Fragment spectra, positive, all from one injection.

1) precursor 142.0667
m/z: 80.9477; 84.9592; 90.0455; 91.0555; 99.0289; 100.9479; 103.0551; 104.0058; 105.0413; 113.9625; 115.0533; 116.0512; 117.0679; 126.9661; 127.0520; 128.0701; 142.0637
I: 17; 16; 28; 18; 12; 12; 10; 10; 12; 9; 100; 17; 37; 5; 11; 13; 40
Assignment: No confident match or formula. Retention time: 2.0 min.

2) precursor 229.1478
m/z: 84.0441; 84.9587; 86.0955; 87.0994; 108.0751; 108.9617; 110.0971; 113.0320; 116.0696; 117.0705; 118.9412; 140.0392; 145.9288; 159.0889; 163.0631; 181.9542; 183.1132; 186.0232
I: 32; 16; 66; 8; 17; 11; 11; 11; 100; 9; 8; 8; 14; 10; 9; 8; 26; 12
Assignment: Low-mass fragments fit 110.0971 C7H12N+, 86.0955 C5H12N+. Often a marker: 86.0955 (leucine or isoleucine immonium); isomers are possible. Retention time: 2.1 min.

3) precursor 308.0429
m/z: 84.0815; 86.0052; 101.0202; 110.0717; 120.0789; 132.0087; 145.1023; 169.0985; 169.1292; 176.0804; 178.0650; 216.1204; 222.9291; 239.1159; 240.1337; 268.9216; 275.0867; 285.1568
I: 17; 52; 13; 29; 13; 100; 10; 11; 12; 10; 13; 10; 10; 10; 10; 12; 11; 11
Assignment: Low-mass fragments fit 84.0815 C5H10N+. Often a marker: 84.0815 (lysine or pipecolate immonium); isomers are possible. Ranked ion formulas (unconfirmed): C10H14NO8S+, score 0.09. Retention time: 2.1 min.

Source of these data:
Acquired on: maXis
Study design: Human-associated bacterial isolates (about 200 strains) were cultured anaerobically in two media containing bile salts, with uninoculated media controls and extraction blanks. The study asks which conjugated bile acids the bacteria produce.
Run type: medium control
Medium: fecal culture medium with bile salts
Method: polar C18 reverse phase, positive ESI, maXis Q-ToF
Strain: Acidaminococcus sp. D21
Time: 72 h anaerobic incubation
Extract: methanol
Project: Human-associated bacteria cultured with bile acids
